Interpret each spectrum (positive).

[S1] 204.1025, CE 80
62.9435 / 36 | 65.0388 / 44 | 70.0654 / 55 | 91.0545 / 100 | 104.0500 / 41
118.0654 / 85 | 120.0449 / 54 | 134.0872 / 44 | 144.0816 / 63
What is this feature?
C12H14NO2+; most likely C12H13NO2 as [M+H]+. No structure assigned. A better scan would help confirm this. Estimated probability 0.76.
Fragment ions: 65.0388 C5H5+ | 70.0654 C4H8N+ | 91.0545 C7H7+ | 104.0500 C7H6N+ | 118.0654 C8H8N+ (C4H6O2 lost) | 120.0449 C7H6NO+ (C5H8O lost) | 144.0816 C10H10N+ (C2H4O2 lost)

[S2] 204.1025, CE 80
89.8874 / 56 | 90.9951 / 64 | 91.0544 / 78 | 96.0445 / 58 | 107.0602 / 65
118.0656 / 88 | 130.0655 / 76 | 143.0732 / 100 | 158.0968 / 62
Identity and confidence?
C12H14NO2+; most likely C12H13NO2 as [M+H]+. No structure assigned. A better scan would help confirm this. Estimated probability 0.78.
Fragment ions: 91.0544 C7H7+ | 96.0445 C5H6NO+ | 118.0656 C8H8N+ (C4H6O2 lost) | 130.0655 C9H8N+ (C3H6O2 lost) | 143.0732 C10H9N+• | 158.0968 C11H12N+ (CH2O2 lost)
Chance of each structure for C12H13NO2 [M+H]+: Indole-3-butyric acid, O=C(O)CCCc1c[nH]c2ccccc12: 0.12 | other: 0.88

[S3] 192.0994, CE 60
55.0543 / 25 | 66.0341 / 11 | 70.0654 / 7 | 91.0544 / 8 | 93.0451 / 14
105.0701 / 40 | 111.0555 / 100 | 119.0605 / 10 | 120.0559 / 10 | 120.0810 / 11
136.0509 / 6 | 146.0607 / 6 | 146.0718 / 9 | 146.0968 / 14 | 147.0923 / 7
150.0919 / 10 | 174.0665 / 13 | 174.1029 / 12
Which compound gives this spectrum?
The ion is C11H14NO2+. Much of the strong signal is not assigned to this ion.

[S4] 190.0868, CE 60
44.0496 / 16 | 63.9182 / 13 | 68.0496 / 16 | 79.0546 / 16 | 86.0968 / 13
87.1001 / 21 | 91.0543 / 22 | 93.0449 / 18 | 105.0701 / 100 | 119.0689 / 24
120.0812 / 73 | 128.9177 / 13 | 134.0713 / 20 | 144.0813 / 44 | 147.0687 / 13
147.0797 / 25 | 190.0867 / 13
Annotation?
C11H12NO2+; most likely C11H11NO2 as [M+H]+. No structure assigned. Estimated probability 0.80.
Fragment ions: 44.0496 C2H6N+ | 68.0496 C4H6N+ | 79.0546 C6H7+ | 91.0543 C7H7+ (C4H5NO2 lost) | 105.0701 C8H9+ (C3H3NO2 lost) | 120.0812 C8H10N+ (C3H2O2 lost) | 144.0813 C10H10N+ (CH2O2 lost) | 147.0687 C9H9NO+• | 190.0867 C11H12NO2+ (precursor)

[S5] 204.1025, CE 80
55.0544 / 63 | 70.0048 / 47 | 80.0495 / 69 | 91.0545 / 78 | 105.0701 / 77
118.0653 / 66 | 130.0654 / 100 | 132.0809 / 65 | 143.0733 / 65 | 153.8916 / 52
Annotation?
C12H14NO2+; most likely C12H13NO2 as [M+H]+. No structure assigned. Estimated probability 0.83.
Fragment ions: 55.0544 C4H7+ | 80.0495 C5H6N+ | 91.0545 C7H7+ | 105.0701 C8H9+ (C4H5NO2 lost) | 118.0653 C8H8N+ (C4H6O2 lost) | 130.0654 C9H8N+ (C3H6O2 lost) | 132.0809 C9H10N+ (C3H4O2 lost) | 143.0733 C10H9N+•
Chance of each structure for C12H13NO2 [M+H]+: Indole-3-butyric acid, O=C(O)CCCc1c[nH]c2ccccc12: 0.14 | other: 0.86

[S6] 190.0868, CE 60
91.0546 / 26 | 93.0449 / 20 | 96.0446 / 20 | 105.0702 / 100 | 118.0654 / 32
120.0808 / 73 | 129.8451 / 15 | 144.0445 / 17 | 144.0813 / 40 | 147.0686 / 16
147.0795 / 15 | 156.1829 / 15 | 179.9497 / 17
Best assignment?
C11H12NO2+; most likely C11H11NO2 as [M+H]+. No structure assigned. Estimated probability 0.80.
Fragment ions: 91.0546 C7H7+ (C4H5NO2 lost) | 96.0446 C5H6NO+ (C6H6O lost) | 105.0702 C8H9+ (C3H3NO2 lost) | 118.0654 C8H8N+ (C3H4O2 lost) | 120.0808 C8H10N+ (C3H2O2 lost) | 144.0445 C9H6NO+ (C2H6O lost) | 144.0813 C10H10N+ (CH2O2 lost) | 147.0686 C9H9NO+•

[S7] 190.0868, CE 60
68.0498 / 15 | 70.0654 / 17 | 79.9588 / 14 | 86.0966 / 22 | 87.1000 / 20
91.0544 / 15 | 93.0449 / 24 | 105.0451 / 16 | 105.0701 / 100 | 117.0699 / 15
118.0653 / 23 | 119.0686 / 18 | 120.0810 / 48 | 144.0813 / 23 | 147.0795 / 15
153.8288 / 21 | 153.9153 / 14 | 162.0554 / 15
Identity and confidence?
C11H12NO2+; most likely C11H11NO2 as [M+H]+. No structure assigned. Estimated probability 0.80.
Fragment ions: 68.0498 C4H6N+ | 70.0654 C4H8N+ | 91.0544 C7H7+ (C4H5NO2 lost) | 105.0701 C8H9+ (C3H3NO2 lost) | 117.0699 C9H9+ (C2H3NO2 lost) | 118.0653 C8H8N+ (C3H4O2 lost) | 120.0810 C8H10N+ (C3H2O2 lost) | 144.0813 C10H10N+ (CH2O2 lost) | 162.0554 C9H8NO2+ (C2H4 lost)

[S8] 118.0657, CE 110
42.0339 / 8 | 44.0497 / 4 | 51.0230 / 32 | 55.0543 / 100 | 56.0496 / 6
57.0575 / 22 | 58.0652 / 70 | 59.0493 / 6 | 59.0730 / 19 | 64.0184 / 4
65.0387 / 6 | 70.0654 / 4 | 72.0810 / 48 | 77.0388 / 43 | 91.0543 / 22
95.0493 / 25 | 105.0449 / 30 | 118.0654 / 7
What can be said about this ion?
The ion is C8H8N+.

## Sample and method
Source: Bacteroides uniformis
MS platform: Thermo Orbitrap Exploris 480
Preparation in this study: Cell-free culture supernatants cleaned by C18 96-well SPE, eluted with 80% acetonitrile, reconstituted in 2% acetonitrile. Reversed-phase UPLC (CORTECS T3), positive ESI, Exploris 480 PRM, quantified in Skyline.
Strain: strain B2
Material: culture supernatant
Medium: tryptic soy broth
Sample metadata: condition: Control; sample source: Human gut bacteria
Study: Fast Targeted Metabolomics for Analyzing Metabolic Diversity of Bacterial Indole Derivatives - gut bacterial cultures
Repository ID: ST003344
